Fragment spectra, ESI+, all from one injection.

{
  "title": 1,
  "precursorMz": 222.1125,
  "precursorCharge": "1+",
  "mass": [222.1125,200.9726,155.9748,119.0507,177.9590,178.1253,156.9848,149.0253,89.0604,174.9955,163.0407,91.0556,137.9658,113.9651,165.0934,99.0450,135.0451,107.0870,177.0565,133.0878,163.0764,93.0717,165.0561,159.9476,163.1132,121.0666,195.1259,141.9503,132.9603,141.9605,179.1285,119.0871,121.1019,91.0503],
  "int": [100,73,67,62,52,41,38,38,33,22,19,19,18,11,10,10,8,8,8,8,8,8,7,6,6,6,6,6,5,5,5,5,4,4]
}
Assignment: The ion is C12H16NO3+. This scan alone may not settle the call. Much of the strong signal is not assigned to this ion. Elutes at 1.0 min.

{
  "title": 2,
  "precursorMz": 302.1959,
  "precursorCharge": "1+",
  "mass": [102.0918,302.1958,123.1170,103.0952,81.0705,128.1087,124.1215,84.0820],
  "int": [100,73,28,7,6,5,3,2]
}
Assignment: [M+H]+ of C15H27NO5; best candidate, uncertain: CC1(C)CC(OC(=O)CCC(=O)O)CC(C)(C)N1CCO. Elutes at 1.1 min.
Possible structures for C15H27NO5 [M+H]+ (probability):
- CC1(C)CC(OC(=O)CCC(=O)O)CC(C)(C)N1CCO (0.66)
- CC1(C)CC(O)CC(C)(C)N1CCOC(=O)CCC(=O)O (0.05)
- CCON1C(C)(C)CC(OC(=O)CCC(=O)O)CC1(C)C (0.04)
- CC(O)N1C(C)(C)CC(OC(=O)CCC(=O)O)CC1(C)C (0.03)
- none of these (0.22)
Peak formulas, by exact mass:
- m/z 302.1958 C15H28NO5+ (precursor)
- m/z 102.0918 C5H12NO+
- m/z 81.0705 C6H9+

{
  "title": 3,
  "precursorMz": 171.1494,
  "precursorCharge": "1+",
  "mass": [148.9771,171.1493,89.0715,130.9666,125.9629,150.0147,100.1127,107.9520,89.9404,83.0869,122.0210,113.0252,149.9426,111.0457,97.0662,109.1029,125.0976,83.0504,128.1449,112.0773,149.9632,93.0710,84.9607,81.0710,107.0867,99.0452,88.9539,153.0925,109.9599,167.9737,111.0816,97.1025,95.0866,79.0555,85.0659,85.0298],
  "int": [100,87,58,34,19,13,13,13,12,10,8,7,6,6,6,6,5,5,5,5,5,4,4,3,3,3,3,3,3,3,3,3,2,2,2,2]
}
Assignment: Ion formula probably C9H19N2O+. Much of the strong signal is not assigned to this ion. Elutes at 1.1 min.

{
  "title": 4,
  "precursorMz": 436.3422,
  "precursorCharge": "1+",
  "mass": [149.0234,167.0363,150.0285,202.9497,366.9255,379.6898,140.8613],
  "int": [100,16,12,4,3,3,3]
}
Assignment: C26H46NO4+; most likely C26H42O4 as [M+NH4]+. No structure assigned. Class: Benzene and substituted derivatives. Elutes at 1.0 min.
Possible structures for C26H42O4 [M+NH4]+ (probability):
- Dinonyl phthalate, CCCCCCCCCOC(=O)c1ccccc1C(=O)OCCCCCCCCC (0.10)
- dinonan-2-yl benzene-1,3-dicarboxylate, CCCCCCCC(C)OC(=O)c1cccc(C(=O)OC(C)CCCCCCC)c1 (0.03)
- Di(2,6-dimethyl-4-heptyl) phthalate, CC(C)CC(CC(C)C)OC(=O)c1ccccc1C(=O)OC(CC(C)C)CC(C)C (0.03)
- none of these (0.84)
Peak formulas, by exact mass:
- m/z 149.0234 C8H5O3+

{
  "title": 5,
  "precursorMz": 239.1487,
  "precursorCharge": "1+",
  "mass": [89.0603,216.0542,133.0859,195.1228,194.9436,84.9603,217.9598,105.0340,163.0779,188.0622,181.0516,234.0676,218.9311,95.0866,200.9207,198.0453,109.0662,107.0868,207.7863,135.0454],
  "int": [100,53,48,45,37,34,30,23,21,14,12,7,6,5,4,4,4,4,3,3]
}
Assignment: Likely pentaethylene glycol, OCCOCCOCCOCCOCCO (C10H22O6, [M+H]+). Elutes at 1.2 min.
Possible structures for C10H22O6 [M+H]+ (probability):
- pentaethylene glycol, OCCOCCOCCOCCOCCO (0.72)
- none of these (0.28)
Peak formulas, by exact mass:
- m/z 195.1228 C8H19O5+
- m/z 133.0859 C6H13O3+ (*CCOCCOCCO)
- m/z 105.0340 C7H5O+
- m/z 95.0866 C7H11+
- m/z 89.0603 C4H9O2+ (*CCOCCO)

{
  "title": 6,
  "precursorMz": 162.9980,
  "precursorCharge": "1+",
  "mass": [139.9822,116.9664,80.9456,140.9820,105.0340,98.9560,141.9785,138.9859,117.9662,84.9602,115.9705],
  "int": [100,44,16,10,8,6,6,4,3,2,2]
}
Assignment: Likely inorganic or metal-containing ion. Elutes at 1.0 min.

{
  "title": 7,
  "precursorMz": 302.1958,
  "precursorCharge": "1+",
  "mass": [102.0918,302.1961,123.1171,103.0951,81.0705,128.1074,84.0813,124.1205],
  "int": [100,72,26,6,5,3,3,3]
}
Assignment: [M+H]+ of C15H27NO5; best candidate, uncertain: CC1(C)CC(OC(=O)CCC(=O)O)CC(C)(C)N1CCO. Elutes at 1.0 min.
Possible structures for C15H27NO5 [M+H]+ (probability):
- CC1(C)CC(OC(=O)CCC(=O)O)CC(C)(C)N1CCO (0.66)
- CC1(C)CC(O)CC(C)(C)N1CCOC(=O)CCC(=O)O (0.05)
- CCON1C(C)(C)CC(OC(=O)CCC(=O)O)CC1(C)C (0.04)
- CC(O)N1C(C)(C)CC(OC(=O)CCC(=O)O)CC1(C)C (0.03)
- none of these (0.22)
Peak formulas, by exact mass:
- m/z 302.1961 C15H28NO5+ (precursor)
- m/z 102.0918 C5H12NO+
- m/z 81.0705 C6H9+

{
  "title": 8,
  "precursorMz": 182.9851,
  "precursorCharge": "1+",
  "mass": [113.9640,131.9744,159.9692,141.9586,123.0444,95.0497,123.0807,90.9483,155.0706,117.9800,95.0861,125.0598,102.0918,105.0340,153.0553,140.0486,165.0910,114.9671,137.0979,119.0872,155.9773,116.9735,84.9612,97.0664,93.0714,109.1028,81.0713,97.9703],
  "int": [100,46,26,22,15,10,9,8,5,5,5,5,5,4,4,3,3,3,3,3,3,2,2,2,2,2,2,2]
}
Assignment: Likely iron adduct ion: FeC5H7N2O2+. This scan alone may not settle the call. Elutes at 1.0 min.

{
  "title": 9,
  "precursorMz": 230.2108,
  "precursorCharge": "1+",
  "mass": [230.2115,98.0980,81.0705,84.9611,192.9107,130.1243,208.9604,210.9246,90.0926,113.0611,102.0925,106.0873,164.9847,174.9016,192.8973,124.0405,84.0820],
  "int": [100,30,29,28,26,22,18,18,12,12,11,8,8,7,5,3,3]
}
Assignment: Ion formula probably C13H28NO2+. This scan alone may not settle the call. Elutes at 1.0 min.

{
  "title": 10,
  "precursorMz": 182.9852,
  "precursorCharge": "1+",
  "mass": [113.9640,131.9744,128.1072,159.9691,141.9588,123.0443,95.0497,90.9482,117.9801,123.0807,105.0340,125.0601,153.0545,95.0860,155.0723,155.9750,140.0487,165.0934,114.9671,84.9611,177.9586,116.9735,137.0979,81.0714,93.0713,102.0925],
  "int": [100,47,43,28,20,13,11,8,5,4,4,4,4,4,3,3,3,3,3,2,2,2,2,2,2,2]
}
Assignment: Likely iron adduct ion: FeC5H7N2O2+. This scan alone may not settle the call. Elutes at 1.1 min.

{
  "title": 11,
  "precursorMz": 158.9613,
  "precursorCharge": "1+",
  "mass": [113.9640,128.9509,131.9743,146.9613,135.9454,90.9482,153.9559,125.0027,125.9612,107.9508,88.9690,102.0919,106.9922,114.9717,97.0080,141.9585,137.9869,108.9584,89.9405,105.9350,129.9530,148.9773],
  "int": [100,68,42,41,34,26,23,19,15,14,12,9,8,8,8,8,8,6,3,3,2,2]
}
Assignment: Likely inorganic or metal-containing ion. Elutes at 0.9 min.

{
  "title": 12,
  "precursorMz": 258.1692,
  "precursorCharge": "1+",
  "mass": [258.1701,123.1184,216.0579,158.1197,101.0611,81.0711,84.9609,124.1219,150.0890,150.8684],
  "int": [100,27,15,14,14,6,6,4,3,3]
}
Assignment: Ion formula probably C13H24NO4+. This scan alone may not settle the call. Elutes at 1.1 min.

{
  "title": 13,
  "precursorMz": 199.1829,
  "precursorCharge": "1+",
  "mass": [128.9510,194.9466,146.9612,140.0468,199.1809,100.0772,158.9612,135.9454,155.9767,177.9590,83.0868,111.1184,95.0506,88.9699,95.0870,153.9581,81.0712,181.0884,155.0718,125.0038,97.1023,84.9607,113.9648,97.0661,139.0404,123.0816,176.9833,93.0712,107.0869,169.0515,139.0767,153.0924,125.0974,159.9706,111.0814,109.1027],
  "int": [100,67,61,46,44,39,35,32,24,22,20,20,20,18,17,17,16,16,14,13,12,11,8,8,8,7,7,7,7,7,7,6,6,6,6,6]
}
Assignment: By mass alone: 111.0814 C7H11O+, 97.1023 C7H13+. Elutes at 0.9 min.

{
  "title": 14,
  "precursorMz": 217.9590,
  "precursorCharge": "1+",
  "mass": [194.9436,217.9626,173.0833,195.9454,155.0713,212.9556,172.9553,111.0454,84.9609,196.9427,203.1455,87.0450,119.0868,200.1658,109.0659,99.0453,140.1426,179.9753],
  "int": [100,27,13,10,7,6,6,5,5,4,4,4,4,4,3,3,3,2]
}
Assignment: Likely inorganic or metal-containing ion. Elutes at 1.0 min.

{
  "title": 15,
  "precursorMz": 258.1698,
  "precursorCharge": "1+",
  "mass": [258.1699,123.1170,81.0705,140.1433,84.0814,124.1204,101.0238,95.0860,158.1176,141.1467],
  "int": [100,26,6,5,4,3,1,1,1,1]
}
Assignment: C13H24NO4+; most likely C13H20O4 as [M+NH4]+. No structure assigned. Elutes at 0.9 min.
Peak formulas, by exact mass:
- m/z 258.1699 C13H24NO4+ (precursor)
- m/z 101.0238 C4H5O3+
- m/z 81.0705 C6H9+

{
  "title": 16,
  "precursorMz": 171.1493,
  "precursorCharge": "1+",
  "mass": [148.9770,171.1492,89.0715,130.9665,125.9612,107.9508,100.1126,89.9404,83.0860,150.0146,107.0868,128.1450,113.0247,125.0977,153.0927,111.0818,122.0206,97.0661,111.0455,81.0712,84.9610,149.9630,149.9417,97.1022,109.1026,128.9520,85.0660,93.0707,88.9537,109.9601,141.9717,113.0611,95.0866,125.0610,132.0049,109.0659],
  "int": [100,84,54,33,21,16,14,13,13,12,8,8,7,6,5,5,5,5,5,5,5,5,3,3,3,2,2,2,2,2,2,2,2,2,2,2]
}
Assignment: Ion formula probably C9H19N2O+. Much of the strong signal is not assigned to this ion. Elutes at 1.0 min.

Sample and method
Listed for the study as a whole: Homo sapiens, environmental samples
Acquired on: Orbitrap (Q-Exactive)
Preparation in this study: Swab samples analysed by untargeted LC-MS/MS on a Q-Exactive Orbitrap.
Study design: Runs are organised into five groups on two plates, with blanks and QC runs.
Material: swab
MassIVE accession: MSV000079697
